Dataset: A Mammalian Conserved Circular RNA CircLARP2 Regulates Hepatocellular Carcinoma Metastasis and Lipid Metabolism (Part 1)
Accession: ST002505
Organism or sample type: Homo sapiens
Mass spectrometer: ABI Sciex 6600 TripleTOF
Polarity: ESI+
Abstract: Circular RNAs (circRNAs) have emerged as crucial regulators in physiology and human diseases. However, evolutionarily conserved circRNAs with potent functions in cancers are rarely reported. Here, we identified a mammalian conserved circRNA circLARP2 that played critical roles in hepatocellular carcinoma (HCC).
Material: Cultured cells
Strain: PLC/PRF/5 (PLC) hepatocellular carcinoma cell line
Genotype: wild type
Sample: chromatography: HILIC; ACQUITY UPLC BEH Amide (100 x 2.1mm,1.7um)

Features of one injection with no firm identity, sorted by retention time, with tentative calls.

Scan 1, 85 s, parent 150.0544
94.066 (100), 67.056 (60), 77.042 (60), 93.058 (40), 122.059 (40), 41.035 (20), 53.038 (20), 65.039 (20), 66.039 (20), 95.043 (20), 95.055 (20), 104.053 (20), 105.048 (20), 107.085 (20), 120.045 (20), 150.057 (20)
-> [M+H-H2O]+ of C8H9NO3; a weak lead is Pyridoxal, Cc1ncc(CO)c(C=O)c1O or something close to it.

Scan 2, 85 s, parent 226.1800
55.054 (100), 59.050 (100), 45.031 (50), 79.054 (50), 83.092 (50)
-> Ion formula C13H24NO2+; adduct and structure open. This scan alone may not settle the call.
Assigned peaks: 79.054 C6H7+; 59.050 C3H7O+; 55.054 C4H7+

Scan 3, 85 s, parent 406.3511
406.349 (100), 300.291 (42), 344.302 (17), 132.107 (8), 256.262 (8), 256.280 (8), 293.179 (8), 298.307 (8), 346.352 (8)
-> Tentative composition C22H48NO5+. This scan alone may not settle the call.

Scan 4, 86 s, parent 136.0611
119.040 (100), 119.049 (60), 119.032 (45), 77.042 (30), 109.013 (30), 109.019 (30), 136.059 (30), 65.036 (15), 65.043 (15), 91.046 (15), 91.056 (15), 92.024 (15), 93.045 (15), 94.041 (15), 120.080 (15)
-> Tentative composition C5H6N5+. Much of the strong signal is not assigned to this ion.

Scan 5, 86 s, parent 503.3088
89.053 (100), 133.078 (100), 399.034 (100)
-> Tentative composition C22H47O12+. This scan alone may not settle the call.

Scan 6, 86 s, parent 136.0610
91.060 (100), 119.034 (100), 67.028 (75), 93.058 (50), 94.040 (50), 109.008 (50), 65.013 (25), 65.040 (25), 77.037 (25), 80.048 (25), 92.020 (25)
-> Mass differences fit NH3 to 119.034. By mass alone: 67.028 C3H3N2+.

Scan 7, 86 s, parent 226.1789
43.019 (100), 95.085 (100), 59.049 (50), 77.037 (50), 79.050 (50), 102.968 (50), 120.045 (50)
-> Ion formula C13H24NO2+; adduct and structure open. This scan alone may not settle the call. Much of the strong signal is not assigned to this ion.

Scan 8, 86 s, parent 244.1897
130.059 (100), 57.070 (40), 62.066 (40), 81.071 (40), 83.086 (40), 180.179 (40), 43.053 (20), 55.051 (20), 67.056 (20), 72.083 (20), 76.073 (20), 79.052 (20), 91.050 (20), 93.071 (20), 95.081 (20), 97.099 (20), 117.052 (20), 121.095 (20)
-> Tentative composition C13H26NO3+. Much of the strong signal is not assigned to this ion.

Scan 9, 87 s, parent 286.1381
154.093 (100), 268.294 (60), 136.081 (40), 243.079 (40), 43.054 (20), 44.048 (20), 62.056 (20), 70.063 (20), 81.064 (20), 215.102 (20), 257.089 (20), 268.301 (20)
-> Tentative composition C12H20N3O5+. This spectrum alone may not be enough to confirm it. Much of the strong signal is not assigned to this ion. The spectrum may be mixed.

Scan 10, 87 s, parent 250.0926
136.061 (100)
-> Ion formula C10H12N5O3+; adduct and structure open.
Assigned peaks: 136.061 C5H6N5+
Chance of each structure: 0.30 Adenosine, Nc1ncnc2c1ncn2C1OC(CO)C(O)C1O as [M+H-H2O]+; 0.07 Nc1ncnc2c1ncn2C1OC(CO)=CC1O as [M+H]+; 0.05 5-(6-aminopurin-9-yl)-3-hydroxyoxolane-2-carbaldehyde, Nc1ncnc2c1ncn2C1CC(O)C(C=O)O1 as [M+H]+; 0.58 none of these

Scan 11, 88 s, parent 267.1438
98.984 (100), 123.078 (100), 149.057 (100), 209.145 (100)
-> Tentative composition C12H19N4O3+. This scan alone may not settle the call.

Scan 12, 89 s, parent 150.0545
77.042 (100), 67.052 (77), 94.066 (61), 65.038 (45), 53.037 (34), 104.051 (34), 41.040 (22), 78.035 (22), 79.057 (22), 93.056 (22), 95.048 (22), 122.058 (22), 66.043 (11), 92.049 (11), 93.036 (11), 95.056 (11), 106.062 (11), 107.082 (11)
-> Ion formula C8H8NO2+; adduct and structure open. This scan alone may not settle the call.

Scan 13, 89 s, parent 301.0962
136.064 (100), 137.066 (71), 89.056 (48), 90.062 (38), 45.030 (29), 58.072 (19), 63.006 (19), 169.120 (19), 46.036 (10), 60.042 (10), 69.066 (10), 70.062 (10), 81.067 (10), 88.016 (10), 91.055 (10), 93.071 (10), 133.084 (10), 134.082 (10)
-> By mass alone: 93.071 C7H9+, 91.055 C7H7+. The spectrum may be mixed.

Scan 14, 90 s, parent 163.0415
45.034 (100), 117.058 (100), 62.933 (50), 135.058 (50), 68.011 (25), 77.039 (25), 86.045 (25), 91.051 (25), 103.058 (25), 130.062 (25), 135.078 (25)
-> By mass alone: 77.039 C6H5+, 45.034 C2H5O+.

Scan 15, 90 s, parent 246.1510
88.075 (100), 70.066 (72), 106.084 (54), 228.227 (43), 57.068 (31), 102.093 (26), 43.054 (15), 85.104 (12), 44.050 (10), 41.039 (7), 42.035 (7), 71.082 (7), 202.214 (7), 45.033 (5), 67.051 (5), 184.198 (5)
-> By mass alone: 102.093 C5H12NO+, 88.075 C4H10NO+, 70.066 C4H8N+, 44.050 C2H6N+, 43.054 C3H7+, 41.039 C3H5+. The spectrum may be mixed.

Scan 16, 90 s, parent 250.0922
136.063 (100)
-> Ion formula C10H12N5O3+; adduct and structure open.
Chance of each structure: 0.30 Adenosine, Nc1ncnc2c1ncn2C1OC(CO)C(O)C1O as [M+H-H2O]+; 0.07 Nc1ncnc2c1ncn2C1OC(CO)=CC1O as [M+H]+; 0.05 5-(6-aminopurin-9-yl)-3-hydroxyoxolane-2-carbaldehyde, Nc1ncnc2c1ncn2C1CC(O)C(C=O)O1 as [M+H]+; 0.58 none of these

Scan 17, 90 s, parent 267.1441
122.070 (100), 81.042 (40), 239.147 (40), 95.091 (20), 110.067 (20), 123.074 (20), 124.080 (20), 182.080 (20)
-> Tentative composition C12H19N4O3+. This scan alone may not settle the call.

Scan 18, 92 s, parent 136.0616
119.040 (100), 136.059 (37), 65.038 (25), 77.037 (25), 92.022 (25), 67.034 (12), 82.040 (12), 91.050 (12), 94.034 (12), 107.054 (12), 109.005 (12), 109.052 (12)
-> Ion formula C5H6N5+; adduct and structure open. Much of the strong signal is not assigned to this ion.

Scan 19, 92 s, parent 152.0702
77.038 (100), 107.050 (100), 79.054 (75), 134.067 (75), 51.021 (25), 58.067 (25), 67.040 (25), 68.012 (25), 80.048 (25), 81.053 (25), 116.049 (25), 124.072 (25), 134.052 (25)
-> Likely formula C8H9NO2 ([M+H]+, ion C8H10NO2+).
Assigned peaks: 116.049 C8H6N+ loss of 2 H2O; 107.050 C7H7O+ loss of CH3NO; 79.054 C6H7+ loss of C2H3NO2; 77.038 C6H5+ loss of C2H5NO2; 68.012 C3H2NO+ loss of C5H8O
Chance of each structure for C8H9NO2 [M+H]+: 0.09 2-Phenoxyacetamide, NC(=O)COc1ccccc1; 0.06 4,5,6,7-tetrahydroisoindole-1,3-dione, O=C1NC(=O)C2=C1CCCC2; 0.04 Phenylglycine, NC(C(=O)O)c1ccccc1; 0.81 none of these

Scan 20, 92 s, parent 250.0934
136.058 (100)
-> Likely formula C10H11N5O3 ([M+H]+, ion C10H12N5O3+). This scan alone may not settle the call.
Chance of each structure for C10H11N5O3 [M+H]+: 0.09 Nc1ncnc2c1ncn2C1OC(CO)C=C1O; 0.05 Nc1ncnc2c1ncn2C1C=C(O)C(CO)O1 (in silico); 0.03 Nc1ncnc2c1ncn2C1OC(CO)C2OC21; 0.83 none of these

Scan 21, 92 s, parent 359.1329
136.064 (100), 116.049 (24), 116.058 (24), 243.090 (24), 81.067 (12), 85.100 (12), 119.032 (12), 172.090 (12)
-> By mass alone: 116.049 C8H6N+, 85.100 C6H13+. The spectrum may be mixed.

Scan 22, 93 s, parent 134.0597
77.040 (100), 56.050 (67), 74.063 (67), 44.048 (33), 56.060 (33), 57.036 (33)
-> Tentative composition C8H8NO+. Possibly formed in the source. Much of the strong signal is not assigned to this ion.

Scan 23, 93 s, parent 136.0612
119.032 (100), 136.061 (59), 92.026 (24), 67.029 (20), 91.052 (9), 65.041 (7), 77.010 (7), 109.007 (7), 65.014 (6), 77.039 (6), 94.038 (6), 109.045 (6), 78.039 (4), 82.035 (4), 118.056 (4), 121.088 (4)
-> Ion formula C5H6N5+; adduct and structure open. This scan alone may not settle the call.

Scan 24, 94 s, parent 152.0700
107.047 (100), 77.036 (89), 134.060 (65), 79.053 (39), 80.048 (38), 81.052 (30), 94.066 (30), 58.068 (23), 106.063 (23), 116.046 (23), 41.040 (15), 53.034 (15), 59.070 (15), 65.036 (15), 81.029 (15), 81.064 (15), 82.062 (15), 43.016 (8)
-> Ion formula C8H10NO2+; adduct and structure open. This scan alone may not settle the call. Much of the strong signal is not assigned to this ion.

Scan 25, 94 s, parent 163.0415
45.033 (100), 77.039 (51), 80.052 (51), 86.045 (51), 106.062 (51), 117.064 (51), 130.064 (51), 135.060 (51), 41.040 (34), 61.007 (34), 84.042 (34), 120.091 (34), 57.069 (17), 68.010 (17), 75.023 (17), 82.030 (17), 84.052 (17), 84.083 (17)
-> By mass alone: 77.039 C6H5+, 57.069 C4H9+, 45.033 C2H5O+, 41.040 C3H5+.
